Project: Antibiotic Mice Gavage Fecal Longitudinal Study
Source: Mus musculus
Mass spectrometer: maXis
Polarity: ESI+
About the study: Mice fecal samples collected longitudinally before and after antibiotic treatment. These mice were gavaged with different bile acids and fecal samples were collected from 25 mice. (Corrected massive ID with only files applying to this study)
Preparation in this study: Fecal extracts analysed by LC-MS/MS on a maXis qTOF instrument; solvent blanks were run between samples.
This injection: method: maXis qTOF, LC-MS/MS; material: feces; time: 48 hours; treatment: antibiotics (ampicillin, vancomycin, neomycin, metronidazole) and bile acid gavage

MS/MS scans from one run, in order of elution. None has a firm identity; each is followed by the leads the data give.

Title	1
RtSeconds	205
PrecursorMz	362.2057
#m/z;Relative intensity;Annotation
98.9806;77;
103.0520;92;
110.0786;65;
114.0559;118;
116.0717;213;
120.0808;1000;C8H10N+
121.0884;70;
129.0569;90;
131.0511;111;
134.0581;71;
145.0303;101;
145.1040;82;
162.0557;144;
171.0539;71;C10H7N2O+
174.1259;68;
176.1091;68;
184.1096;116;
189.0884;106;C10H11N3O+•
191.0701;80;C11H11O3+
201.1325;152;
203.9674;68;
217.1683;83;C14H21N2+
234.0189;71;
235.1243;74;
243.1413;86;
247.1426;237;C14H19N2O2+
259.1724;71;
301.9977;67;
Result: C19H28N3O4+; most likely C19H27N3O4 as [M+H]+. No structure assigned. A better scan would help confirm this. Estimated probability 0.70.
Structure candidates for C19H27N3O4 [M+H]+, most likely first: 0.19 Phe-Val-Pro, CC(C)C(NC(=O)C(N)Cc1ccccc1)C(=O)N1CCCC1C(=O)O | 0.10 Val-Phe-Pro, CC(C)C(N)C(=O)NC(Cc1ccccc1)C(=O)N1CCCC1C(=O)O | 0.71 not listed

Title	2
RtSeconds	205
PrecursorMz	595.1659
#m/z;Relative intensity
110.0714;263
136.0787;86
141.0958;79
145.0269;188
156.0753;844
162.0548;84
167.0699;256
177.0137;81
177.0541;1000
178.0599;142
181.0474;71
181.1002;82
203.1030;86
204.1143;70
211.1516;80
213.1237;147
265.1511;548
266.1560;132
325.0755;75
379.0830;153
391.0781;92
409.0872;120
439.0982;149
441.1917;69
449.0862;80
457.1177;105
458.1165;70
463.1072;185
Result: Best ion formula, uncertain: C27H31O15+. A better scan would help confirm this. Some main peaks are unassigned, so the spectrum may be mixed.

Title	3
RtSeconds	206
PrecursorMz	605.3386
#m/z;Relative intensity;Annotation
116.0697;167;C5H10NO2+
187.1452;205;
215.1384;185;C10H19N2O3+
218.1061;224;
229.1535;431;C11H21N2O3+
236.1118;250;C9H18NO6+
249.1230;288;C13H17N2O3+
251.1368;257;C13H19N2O3+
261.1265;169;C19H17O+
265.1526;563;C14H21N2O3+
269.1492;236;C13H21N2O4+
279.1331;500;C14H19N2O4+
280.1339;161;
293.1491;646;C15H21N2O4+
295.1643;813;C15H23N2O4+
296.1687;170;
297.1413;234;
298.1437;197;C18H20NO3+
313.1732;1000;C15H25N2O5+
314.1776;193;
323.1591;678;C16H23N2O5+
331.1868;896;C15H27N2O6+
341.1680;540;
359.1815;325;C16H27N2O7+
392.2147;207;
406.2339;330;C23H34O6+•
436.2441;200;C24H36O7+•
454.2510;188;
Result: C27H49N4O11+; most likely C27H48N4O11 as [M+H]+. No structure assigned. Estimated probability 0.90.

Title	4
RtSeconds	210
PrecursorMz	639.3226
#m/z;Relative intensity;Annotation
116.0705;432;C5H10NO2+
120.0801;258;C8H10N+
187.1426;64;C9H19N2O2+
200.0880;73;C4H14N3O6+
211.1446;93;C11H19N2O2+
215.1384;89;C10H19N2O3+
239.1383;81;C12H19N2O3+
251.1386;60;C13H19N2O3+
253.1513;102;
261.1216;86;C14H17N2O3+
263.1372;944;C14H19N2O3+
264.1409;128;
265.1527;599;C14H21N2O3+
266.1566;94;
279.1352;193;C17H17N3O+•
281.1445;73;C9H21N4O6+
293.1479;497;C15H21N2O4+
294.1507;119;
295.1644;1000;C15H23N2O4+
296.1674;177;
313.1744;347;C15H25N2O5+
323.1586;516;C16H23N2O5+
324.1621;70;
331.1856;170;C15H27N2O6+
341.1680;92;
440.2163;248;
441.2213;91;
470.2264;96;
Result: Best ion formula, uncertain: C30H47N4O11+. Estimated probability 0.64.
Structure candidates for C30H46N4O11 [M+H]+, most likely first: 0.14 CC(C)CC(NC(=O)C(NCC(=O)C(O)C(O)C(O)CO)C(C)O)C(=O)NC(Cc1ccccc1)C(=O)N1CCCC1C(=O)O (in silico) | 0.86 not listed

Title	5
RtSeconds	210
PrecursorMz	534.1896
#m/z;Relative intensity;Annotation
116.0686;105;
129.1394;146;
146.1627;400;
147.0437;583;C9H7O2+
148.0012;76;
177.0539;91;C10H9O3+
198.0831;105;
204.0995;607;
204.1392;114;
207.1090;88;
213.1221;177;C10H17N2O3+
220.0960;165;C12H14NO3+
221.1311;138;
224.1411;76;C8H22N3O2S+
235.1082;82;C12H15N2O3+
275.1739;572;C16H23N2O2+
276.1711;86;
292.2024;1000;
293.2018;133;C20H25N2+
307.0671;89;
349.0717;123;
373.0814;112;C15H19NO8S+•
379.0832;281;C18H19O7S+
380.0939;113;C18H20O7S+•
388.1487;130;
409.0927;252;
427.1057;108;
445.0922;110;C22H21O8S+ (C3H11N3 lost)
Result: C25H32N3O8S+; most likely C25H31N3O8S as [M+H]+. No structure assigned. A better scan would help confirm this. Estimated probability 0.84.
Structure candidates for C25H31N3O8S [M+H]+, most likely first: 0.10 O=C(C=Cc1ccc(O)cc1)NCCCCNCCCNC(=O)C=Cc1ccc(O)c(OS(=O)(=O)O)c1 (in silico) | 0.04 O=C(C=Cc1ccc(O)cc1)NCCCCNCCCNC(=O)C=Cc1ccc(OS(=O)(=O)O)c(O)c1 (in silico) | 0.86 not listed

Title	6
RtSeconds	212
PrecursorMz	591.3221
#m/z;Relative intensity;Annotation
116.0702;226;C5H10NO2+
147.0436;90;C9H7O2+
173.1275;112;C8H17N2O2+
177.0531;197;
201.1245;135;C12H15N3+•
204.0872;281;C8H14NO5+
222.0952;120;
229.1527;346;C11H21N2O3+
230.1407;88;
251.1387;326;C13H19N2O3+
253.1517;85;
263.1369;94;C14H19N2O3+
279.1338;388;C14H19N2O4+
281.1465;469;
282.1499;96;
299.1580;1000;C14H23N2O5+
300.1567;89;
309.1429;400;C15H21N2O5+
310.1467;130;
317.1699;586;C14H25N2O6+
318.1725;217;
327.1548;470;C15H23N2O6+
335.1822;112;C14H27N2O7+
345.1637;333;C15H25N2O7+
363.1831;122;
392.2156;149;
422.2207;251;
440.2356;132;
Result: C26H47N4O11+; most likely C26H46N4O11 as [M+H]+. No structure assigned. Estimated probability 0.73.

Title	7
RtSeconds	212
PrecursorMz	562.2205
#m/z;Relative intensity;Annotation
110.0705;63;C5H8N3+
116.0732;52;
120.0826;44;
145.0297;85;
146.1679;61;
153.0516;45;
162.0517;86;
177.0538;1000;C10H9O3+
178.0564;130;
178.0844;51;
197.1373;53;
213.1181;57;
265.1528;186;C14H21N2O3+
295.0811;55;C14H15O7+
307.0658;49;
337.0660;60;C14H13N2O8+
361.0747;49;C18H17O6S+
373.0704;50;C14H17N2O8S+
379.0788;103;
391.0798;140;C17H17N3O6S+•
409.0910;52;
421.0952;43;C20H21O8S+
433.0961;41;
434.1032;39;
457.0999;45;
475.1064;51;
481.1060;41;
511.1256;49;
Result: C27H36N3O8S+; most likely C27H35N3O8S as [M+H]+. No structure assigned. Likely class: Cinnamic acids and derivatives. A better scan would help confirm this. Estimated probability 0.78.
Structure candidates for C27H35N3O8S [M+H]+, most likely first: 0.12 COc1cc(C=CC(=O)NCCCCNC(=O)CC(SCC(N)C(=O)O)c2ccc(O)c(OC)c2)ccc1O (in silico) | 0.88 not listed

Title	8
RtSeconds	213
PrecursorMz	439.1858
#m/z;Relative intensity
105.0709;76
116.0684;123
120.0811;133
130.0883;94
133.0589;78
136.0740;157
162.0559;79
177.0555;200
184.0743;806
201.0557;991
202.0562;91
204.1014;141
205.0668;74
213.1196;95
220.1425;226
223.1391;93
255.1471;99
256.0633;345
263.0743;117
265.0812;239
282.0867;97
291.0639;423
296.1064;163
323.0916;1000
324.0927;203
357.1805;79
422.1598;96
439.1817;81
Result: Fragments with one fitting formula: 120.0811 C8H10N+.
